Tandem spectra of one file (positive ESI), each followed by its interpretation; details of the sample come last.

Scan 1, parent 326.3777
strong (>30%): 186.2212 [C12H28N+] 326.3774 [precursor]
medium (5-30%): 184.2041 187.2248
-> [M]+ of C22H48N; probably Didecyl-dimethylammonium, CCCCCCCCCC[N+](C)(C)CCCCCCCCCC or a near isomer. Likely class: Organonitrogen compounds. This scan alone may not settle the call. (p = 0.76). Eluted at 8.7 min.
Structure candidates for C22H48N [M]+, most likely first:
  Didecyl-dimethylammonium, CCCCCCCCCC[N+](C)(C)CCCCCCCCCC: 0.76
  other: 0.24

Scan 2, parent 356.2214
strong (>30%): 135.0433 [C8H7O2+]
medium (5-30%): 103.0546 [C8H7+] 107.0496 [C7H7O+] 117.0727 123.0459 131.0488 [C9H7O+] 136.0493 154.1225 [C9H16NO+] 157.0659 160.1003 161.0585 [C10H9O2+] 173.0597 [C11H9O2+] 175.0766 185.0564 215.1045
weak (<5%): 105.0338 107.0853 119.0854 121.0306 133.0978 135.0835 135.1224 145.0698 147.0785 149.0577 157.1014 159.0396 161.0941 166.0507 173.1133 183.0817 201.0586 227.1025 255.1367 318.2512 336.2463
-> Ion formula C22H30NO3+; adduct and structure open. This scan alone may not settle the call. (p = 0.96). Eluted at 8.7 min.

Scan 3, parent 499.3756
strong (>30%): 469.3633 [C29H50NaO3+ (CH2O lost)] 499.3761 [precursor]
medium (5-30%): 155.0099 470.3686 497.3557
weak (<5%): 86.0905 96.0568 98.9874 137.0948 156.0179 161.1341 175.0862 176.1040 178.0063 183.0759 184.0753 187.1503 209.0826 217.1156 219.1369 [C14H19O2+] 233.1503 [C13H22NaO2+] 247.1697 [C16H23O2+] 354.2148 357.2352 357.2968 405.3259 477.2415 497.3112
-> Tentative composition C30H52NaO4+. (p = 0.52). Eluted at 8.8 min.
Structure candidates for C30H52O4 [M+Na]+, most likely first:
  CC(C)(O)C1CCC(C)(C2CCC3(C)C2CCC2C4(C)CCC(O)C(C)(CO)C4CCC23C)O1: 0.15
  C=C(C)C(O)CCC(C)(O)C1CCC2(C)C1CCC1C3(C)CCC(O)C(C)(CO)C3CCC12C: 0.06
  other: 0.79

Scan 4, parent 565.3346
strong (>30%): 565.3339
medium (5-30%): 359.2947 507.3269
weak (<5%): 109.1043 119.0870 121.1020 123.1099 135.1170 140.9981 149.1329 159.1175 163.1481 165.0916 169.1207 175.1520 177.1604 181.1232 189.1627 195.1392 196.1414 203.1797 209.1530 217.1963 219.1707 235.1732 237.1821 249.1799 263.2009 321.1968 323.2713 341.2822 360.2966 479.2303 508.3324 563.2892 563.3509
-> Small ions: 165.0916 C10H13O2+, 163.1481 C12H19+, 159.1175 C12H15+, 149.1329 C11H17+, 135.1170 C10H15+, 121.1020 C9H13+. Formula: undetermined. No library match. Eluted at 8.8 min.

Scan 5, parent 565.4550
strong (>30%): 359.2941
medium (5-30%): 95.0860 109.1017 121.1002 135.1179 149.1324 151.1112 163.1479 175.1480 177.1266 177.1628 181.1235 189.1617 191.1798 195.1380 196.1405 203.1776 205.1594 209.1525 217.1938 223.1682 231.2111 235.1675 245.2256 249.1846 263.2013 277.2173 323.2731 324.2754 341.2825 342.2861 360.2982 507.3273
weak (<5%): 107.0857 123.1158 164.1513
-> Small ions: 163.1479 C12H19+, 149.1324 C11H17+, 121.1002 C9H13+, 109.1017 C8H13+, 95.0860 C7H11+. Formula: undetermined. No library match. Eluted at 8.9 min.

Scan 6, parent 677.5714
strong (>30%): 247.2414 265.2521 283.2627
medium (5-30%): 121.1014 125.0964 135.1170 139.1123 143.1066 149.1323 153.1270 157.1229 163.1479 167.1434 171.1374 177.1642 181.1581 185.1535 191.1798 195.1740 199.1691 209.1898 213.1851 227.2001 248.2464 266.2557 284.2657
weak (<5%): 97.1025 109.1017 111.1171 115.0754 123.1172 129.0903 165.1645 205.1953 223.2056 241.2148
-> Tentative formulas, best first: C42H77O6+, score 0.66. The first would be C42H76O6 as [M+H]+. Assuming C42H77O6+: peaks explained: 283.2627 C18H35O2+, 265.2521 C18H33O+, 247.2414 C18H31+, 227.2001 C14H27O2+, 223.2056 C15H27O+, 213.1851 C13H25O2+, 209.1898 C14H25O+, 205.1953 C15H25+, 199.1691 C12H23O2+, 195.1740 C13H23O+, 191.1798 C14H23+, 185.1535 C11H21O2+, 181.1581 C12H21O+, 177.1642 C13H21+, 171.1374 C10H19O2+, 167.1434 C11H19O+, 163.1479 C12H19+, 157.1229 C9H17O2+, 153.1270 C10H17O+, 149.1323 C11H17+, 143.1066 C8H15O2+, 139.1123 C9H15O+, 135.1170 C10H15+, 125.0964 C8H13O+, 121.1014 C9H13+. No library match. Eluted at 8.9 min.

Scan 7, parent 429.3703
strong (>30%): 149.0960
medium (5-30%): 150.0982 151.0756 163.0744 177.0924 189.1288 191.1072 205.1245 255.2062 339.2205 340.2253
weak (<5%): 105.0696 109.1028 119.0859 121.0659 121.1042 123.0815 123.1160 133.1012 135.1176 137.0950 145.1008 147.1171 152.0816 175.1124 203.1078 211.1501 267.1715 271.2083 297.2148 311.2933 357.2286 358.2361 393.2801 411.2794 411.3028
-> Tentative formulas, best first: C29H49O2+, score 0.33. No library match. Eluted at 9.0 min.

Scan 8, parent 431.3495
strong (>30%): 149.0957 [C10H13O+] 151.0751 [C9H11O2+] 191.1050 255.2103 [C19H27+] 273.2229
medium (5-30%): 95.0885 123.0825 143.0840 147.1162 [C11H15+] 152.0793 159.1172 [C12H15+] 161.1328 [C12H17+] 165.0912 [C10H13O2+] 175.0778 175.1146 177.0926 192.1102 205.1227 [C13H17O2+] 253.1943 271.2006
weak (<5%): 109.1035 131.0856 [C10H11+] 145.1032 150.0987 163.1070 173.1339 181.0756 185.0112 199.1520 256.2106 289.2207 299.2346 339.2187 413.3786 415.3190 429.2871
-> Tentative composition C28H47O3+. This scan alone may not settle the call. (p = 0.66). Eluted at 9.0 min.

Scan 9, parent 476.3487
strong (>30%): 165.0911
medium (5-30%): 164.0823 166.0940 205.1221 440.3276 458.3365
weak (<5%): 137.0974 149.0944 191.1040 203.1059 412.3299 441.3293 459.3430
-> Losses from the precursor: H2O to 458.3365, 2 H2O to 440.3276. Tentative formulas, best first: C27H46N3O4+, score 0.59. The first would be C27H45N3O4 as [M+H]+. Assuming C27H46N3O4+: assigned ions: 458.3365 C27H44N3O3+, 440.3276 C27H42N3O2+, 205.1221 C13H17O2+, 203.1059 C13H15O2+, 165.0911 C10H13O2+, 164.0823 C8H10N3O+. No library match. Eluted at 9.1 min.

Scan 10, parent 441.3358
strong (>30%): 165.0910 [C10H13O2+]
medium (5-30%): 137.0949 [C9H13O+] 166.0948
weak (<5%): 95.0857 109.1033 147.1154 149.0952 165.0563 175.1439 177.1619 203.1803 205.1227 219.1779
-> Tentative composition C29H45O3+. This scan alone may not settle the call. (p = 0.89). Eluted at 9.1 min.

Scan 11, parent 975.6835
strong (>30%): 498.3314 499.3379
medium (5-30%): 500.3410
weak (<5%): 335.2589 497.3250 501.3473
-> Tentative composition C58H96NaO10+. Likely class: Prenol lipids. (p = 0.77). Eluted at 9.1 min.

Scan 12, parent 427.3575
strong (>30%): 165.0914 [C10H13O2+]
medium (5-30%): 105.0700 [C8H9+] 109.1001 [C8H13+] 133.1007 [C10H13+] 135.1171 [C10H15+] 137.0985 151.0723 161.1334 166.0952 175.1484 [C13H19+] 177.1647 189.1638 [C14H21+] 203.1804 [C15H23+] 205.1203
weak (<5%): 93.0727 107.0870 119.0880 121.1015 [C9H13+] 137.1314 149.0958 149.1303 159.1167 162.1366 163.0771 163.1467 173.1333 179.1095 187.1479 189.0934 191.1102 191.1755 201.1668 203.1035 203.1477 217.1245 231.1791
-> Tentative composition C29H47O2+. Likely class: Prenol lipids. (p = 0.75). Eluted at 9.2 min.
Structure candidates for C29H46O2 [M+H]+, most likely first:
  CC(C)=CCCC(C)=CCCC(C)CCCC1(C)CCc2c(C)c(O)c(C)c(C)c2O1: 0.45
  CC(C)=CCCC(C)=CCCC(C)=CCCC(C)CCc1c(C)c(O)c(C)c(C)c1O: 0.04
  other: 0.51

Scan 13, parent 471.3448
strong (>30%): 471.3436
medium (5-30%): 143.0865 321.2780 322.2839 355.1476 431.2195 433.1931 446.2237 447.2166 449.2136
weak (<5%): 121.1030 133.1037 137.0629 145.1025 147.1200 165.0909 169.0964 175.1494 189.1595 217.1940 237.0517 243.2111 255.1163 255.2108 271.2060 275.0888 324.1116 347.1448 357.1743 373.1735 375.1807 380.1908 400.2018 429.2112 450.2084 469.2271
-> Tentative composition C28H48NaO4+. This scan alone may not settle the call. Eluted at 9.2 min.

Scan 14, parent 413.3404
strong (>30%): 151.0744 [C9H11O2+] 357.2777 [C24H37O2+ (C4H8 lost)]
medium (5-30%): 95.0847 [C7H11+] 105.0716 109.1001 [C8H13+] 121.1011 [C9H13+] 123.0799 [C8H11O+] 133.1024 135.1170 [C10H15+] 137.0596 [C8H9O2+] 145.1025 147.1169 [C11H15+] 149.1358 152.0776 159.1165 [C12H15+] 161.1307 163.1472 [C12H19+] 165.0927 173.1299 175.1458 177.0920 191.1058 [C12H15O2+] 195.1374 [C12H19O2+] 201.1653 205.1224 [C13H17O2+] 207.1373 [C13H19O2+] 213.1627 [C16H21+] 215.1769 229.1599 247.1684 [C16H23O2+] 339.2719
weak (<5%): 163.1117 [C11H15O+] 175.1120 [C12H15O+] 209.1528 [C13H21O2+] 279.2081 321.2632
-> Tentative composition C28H45O2+. (p = 0.80). Eluted at 9.3 min.
Structure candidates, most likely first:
  CC(C)=CCCC(C)CCCC(C)=CCCC1(C)CCc2cc(O)c(C)c(C)c2O1 as [M+H]+: 0.08
  Certonardosterol D, C=C(CCC(C)C1CC(O)C2C3CC(O)C4CC(O)CCC4(C)C3CCC12C)C(C)CO as [M+H-2H2O]+: 0.04
  other: 0.88

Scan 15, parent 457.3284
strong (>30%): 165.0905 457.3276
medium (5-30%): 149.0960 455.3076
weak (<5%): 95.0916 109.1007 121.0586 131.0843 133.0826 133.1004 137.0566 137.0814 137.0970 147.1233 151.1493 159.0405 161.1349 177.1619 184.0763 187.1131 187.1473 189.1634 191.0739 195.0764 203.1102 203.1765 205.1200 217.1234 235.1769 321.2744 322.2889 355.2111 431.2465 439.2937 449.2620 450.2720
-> Small ions: 147.1233 C5H15N4O+, 133.1004 C10H13+, 109.1007 C8H13+. Formula: undetermined. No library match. Eluted at 9.3 min.

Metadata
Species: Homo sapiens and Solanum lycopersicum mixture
Acquired on: maXis
Study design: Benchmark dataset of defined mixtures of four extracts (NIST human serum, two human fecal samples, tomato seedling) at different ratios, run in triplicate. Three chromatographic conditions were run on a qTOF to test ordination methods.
Sample metadata: material: mixture of human serum (NIST SRM 1950), human fecal extracts and tomato seedling extract; extract: 70/30 methanol/water, SPE Oasis HLB; serum percent: 25
Data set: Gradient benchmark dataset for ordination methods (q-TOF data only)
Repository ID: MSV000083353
